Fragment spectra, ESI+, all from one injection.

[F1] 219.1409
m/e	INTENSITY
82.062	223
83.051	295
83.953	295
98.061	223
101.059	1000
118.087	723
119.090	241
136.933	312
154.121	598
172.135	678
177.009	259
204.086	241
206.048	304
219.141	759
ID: No confident match or formula. RT = 0.7 min

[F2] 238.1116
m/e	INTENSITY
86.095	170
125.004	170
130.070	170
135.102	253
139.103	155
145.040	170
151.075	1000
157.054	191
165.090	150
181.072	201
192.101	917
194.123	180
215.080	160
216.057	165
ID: Losses from the precursor: CO2 to 194.123. RT = 0.8 min

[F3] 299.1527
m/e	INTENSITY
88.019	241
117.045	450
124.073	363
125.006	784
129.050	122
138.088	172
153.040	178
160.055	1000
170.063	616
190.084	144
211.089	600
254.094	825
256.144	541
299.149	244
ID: Losses from the precursor: C2H7N to 254.094. RT = 0.9 min

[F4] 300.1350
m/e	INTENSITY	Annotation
85.075	289	C4H9N2+
88.021	368	C3H6NS+
95.050	147
117.047	958	C4H9N2S+
124.075	802	C7H10NO+
125.005	587	C6H5OS+
153.036	176	C8H9OS+
160.055	308
170.061	446
211.087	673
212.095	105
254.095	273	C11H16N3O2S+ loss of C2H6O
256.145	1000
257.174	159
ID: Ion C13H22N3O3S+, likely [M+H]+ of C13H21N3O3S; structure open. RT = 1.0 min

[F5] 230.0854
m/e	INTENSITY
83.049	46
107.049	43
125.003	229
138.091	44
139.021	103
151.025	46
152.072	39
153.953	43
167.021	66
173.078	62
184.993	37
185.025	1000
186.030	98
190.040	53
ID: Best ion formula, uncertain: C10H16NO3S+. The call may need more than this one scan. RT = 1.5 min

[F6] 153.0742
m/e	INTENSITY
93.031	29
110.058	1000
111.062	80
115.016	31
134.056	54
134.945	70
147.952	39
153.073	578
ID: Composition C8H10NO2+; not identified further. The selected precursor is its M+1 isotope peak. RT = 1.5 min

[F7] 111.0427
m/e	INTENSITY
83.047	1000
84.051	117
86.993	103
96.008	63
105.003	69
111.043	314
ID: Losses from the precursor: CO to 83.047. RT = 1.7 min

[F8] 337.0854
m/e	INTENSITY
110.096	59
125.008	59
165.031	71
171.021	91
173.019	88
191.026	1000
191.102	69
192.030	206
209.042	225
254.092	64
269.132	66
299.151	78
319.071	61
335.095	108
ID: Losses from the precursor: C6H10O4 to 191.026. By mass alone: 110.096 C7H12N+. RT = 1.7 min

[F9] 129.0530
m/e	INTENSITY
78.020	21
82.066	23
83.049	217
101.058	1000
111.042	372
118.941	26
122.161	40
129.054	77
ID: Losses from the precursor: H2O to 111.042, CO to 101.058, CH2O2 to 83.049. RT = 1.7 min

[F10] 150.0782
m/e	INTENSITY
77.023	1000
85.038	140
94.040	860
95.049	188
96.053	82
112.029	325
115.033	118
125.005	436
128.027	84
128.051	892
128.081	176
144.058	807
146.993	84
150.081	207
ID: No confident match or formula. RT = 2.0 min

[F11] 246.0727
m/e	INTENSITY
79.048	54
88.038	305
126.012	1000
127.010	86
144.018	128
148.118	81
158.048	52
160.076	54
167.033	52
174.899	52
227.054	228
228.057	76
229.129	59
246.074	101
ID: Likely iron adduct ion: FeC10H22OS+. RT = 2.0 min

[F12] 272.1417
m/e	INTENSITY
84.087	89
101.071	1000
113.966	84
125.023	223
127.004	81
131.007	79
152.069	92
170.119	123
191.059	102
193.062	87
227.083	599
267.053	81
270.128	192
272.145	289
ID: Losses from the precursor: C2H7N to 227.083. By mass alone: 101.071 C4H9N2O+. Formula candidates: C12H22N3O2S+, score 0.08. RT = 2.2 min

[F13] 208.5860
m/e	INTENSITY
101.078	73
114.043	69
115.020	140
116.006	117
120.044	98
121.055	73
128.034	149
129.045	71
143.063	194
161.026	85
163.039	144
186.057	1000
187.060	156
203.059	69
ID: Unknown. RT = 2.3 min

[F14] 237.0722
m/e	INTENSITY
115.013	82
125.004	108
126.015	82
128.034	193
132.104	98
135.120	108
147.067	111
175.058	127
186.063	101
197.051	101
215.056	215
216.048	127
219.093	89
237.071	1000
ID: By mass alone: 128.034 C5H6NO3+. RT = 2.3 min

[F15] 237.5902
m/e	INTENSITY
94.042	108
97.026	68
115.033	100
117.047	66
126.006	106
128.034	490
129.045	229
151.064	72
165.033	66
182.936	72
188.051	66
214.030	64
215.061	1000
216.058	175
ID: Unknown. RT = 2.3 min

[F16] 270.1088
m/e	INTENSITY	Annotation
132.042	7
159.052	9
184.049	21
201.076	7	C10H9N4O+ loss of C2H3N3
209.045	6
211.063	23
225.085	9
226.071	18	C11H8N5O+ loss of CH4N2
228.083	8
236.055	5
253.083	127	C12H9N6O+ loss of NH3
254.086	19
270.109	1000	precursor
ID: Tentatively 4-(2,4,7-triaminopteridin-6-yl)phenol, Nc1nc(N)c2nc(-c3ccc(O)cc3)c(N)nc2n1 (C12H11N7O, [M+H]+). Class: Pteridines and derivatives. RT = 2.5 min.
Possible structures for C12H11N7O [M+H]+ (probability): 4-(2,4,7-triaminopteridin-6-yl)phenol, Nc1nc(N)c2nc(-c3ccc(O)cc3)c(N)nc2n1, p=0.54; Nc1nc(N)c2nc(-c3cccc(O)c3)c(N)nc2n1 (in silico), p=0.03; something else, p=0.43

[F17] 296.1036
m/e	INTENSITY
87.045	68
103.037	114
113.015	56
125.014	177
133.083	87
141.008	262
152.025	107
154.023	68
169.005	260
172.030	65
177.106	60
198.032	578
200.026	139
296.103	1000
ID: By mass alone: 87.045 C4H7O2+. RT = 2.5 min

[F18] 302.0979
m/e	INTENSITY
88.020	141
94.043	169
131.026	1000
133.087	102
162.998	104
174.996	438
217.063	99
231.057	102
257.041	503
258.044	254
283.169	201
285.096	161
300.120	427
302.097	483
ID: Unknown. RT = 2.6 min

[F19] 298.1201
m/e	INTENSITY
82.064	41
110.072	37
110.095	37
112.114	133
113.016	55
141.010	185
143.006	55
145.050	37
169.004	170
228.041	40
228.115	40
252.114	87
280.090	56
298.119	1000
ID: Best ion formula, uncertain: C15H21ClNO3+. RT = 2.7 min

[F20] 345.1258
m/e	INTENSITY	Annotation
150.036	211
178.031	1000	C9H8NOS+
179.034	89
180.028	37
209.072	73
220.098	37
314.085	100	C17H16NO3S+ loss of CH5N
315.090	23
345.126	381	precursor
ID: [M+H]+ of C18H20N2O3S, probably CNCCN1C(=O)C(O)C(c2ccc(O)cc2)Sc2ccccc21. RT = 3.2 min.
Possible structures for C18H20N2O3S [M+H]+ (probability): CNCCN1C(=O)C(O)C(c2ccc(O)cc2)Sc2ccccc21, p=0.78; something else, p=0.22

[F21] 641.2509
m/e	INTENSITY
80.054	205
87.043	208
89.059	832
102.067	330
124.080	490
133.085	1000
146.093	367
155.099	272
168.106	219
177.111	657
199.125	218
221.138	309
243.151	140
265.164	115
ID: By mass alone: 89.059 C4H9O2+, 87.043 C4H7O2+. RT = 4.6 min

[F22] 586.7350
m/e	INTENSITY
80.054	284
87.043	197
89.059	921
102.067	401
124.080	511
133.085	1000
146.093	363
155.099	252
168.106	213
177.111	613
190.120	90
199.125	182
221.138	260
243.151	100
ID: By mass alone: 89.059 C4H9O2+, 87.043 C4H7O2+. RT = 4.6 min

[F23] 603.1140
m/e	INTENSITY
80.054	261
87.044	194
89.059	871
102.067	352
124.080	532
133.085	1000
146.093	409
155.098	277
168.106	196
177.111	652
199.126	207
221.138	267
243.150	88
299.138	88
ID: By mass alone: 89.059 C4H9O2+, 87.044 C4H7O2+. RT = 4.7 min

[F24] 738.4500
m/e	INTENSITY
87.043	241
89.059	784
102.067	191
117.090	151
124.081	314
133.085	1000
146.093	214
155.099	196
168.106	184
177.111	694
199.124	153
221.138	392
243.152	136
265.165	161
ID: By mass alone: 89.059 C4H9O2+, 87.043 C4H7O2+. RT = 4.7 min

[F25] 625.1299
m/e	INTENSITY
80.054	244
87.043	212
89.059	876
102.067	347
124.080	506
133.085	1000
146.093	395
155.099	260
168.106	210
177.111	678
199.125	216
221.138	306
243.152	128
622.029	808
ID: By mass alone: 89.059 C4H9O2+, 87.043 C4H7O2+. RT = 4.7 min

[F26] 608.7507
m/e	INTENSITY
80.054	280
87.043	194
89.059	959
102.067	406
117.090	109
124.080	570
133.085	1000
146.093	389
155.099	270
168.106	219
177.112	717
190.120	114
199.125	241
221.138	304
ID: By mass alone: 89.059 C4H9O2+, 87.043 C4H7O2+. RT = 4.7 min

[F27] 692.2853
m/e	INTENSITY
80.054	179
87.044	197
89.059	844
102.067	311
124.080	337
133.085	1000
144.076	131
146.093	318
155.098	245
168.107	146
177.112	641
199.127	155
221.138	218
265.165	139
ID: By mass alone: 89.059 C4H9O2+, 87.044 C4H7O2+. RT = 4.7 min

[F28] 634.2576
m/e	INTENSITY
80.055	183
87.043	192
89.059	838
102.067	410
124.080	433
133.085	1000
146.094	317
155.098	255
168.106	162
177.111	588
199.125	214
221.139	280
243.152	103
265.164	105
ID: By mass alone: 89.059 C4H9O2+, 87.043 C4H7O2+. RT = 4.7 min

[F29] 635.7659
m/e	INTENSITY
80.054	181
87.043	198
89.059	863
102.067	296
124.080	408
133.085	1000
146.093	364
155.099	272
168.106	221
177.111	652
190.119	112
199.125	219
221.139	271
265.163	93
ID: By mass alone: 89.059 C4H9O2+, 87.043 C4H7O2+. RT = 4.7 min

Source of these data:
Sample origin: Homo sapiens
MS platform: maXis
Study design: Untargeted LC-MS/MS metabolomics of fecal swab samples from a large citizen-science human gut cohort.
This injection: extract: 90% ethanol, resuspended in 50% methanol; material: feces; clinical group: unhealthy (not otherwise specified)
Title: AmericanGut3K dataset
Keywords: Fecal
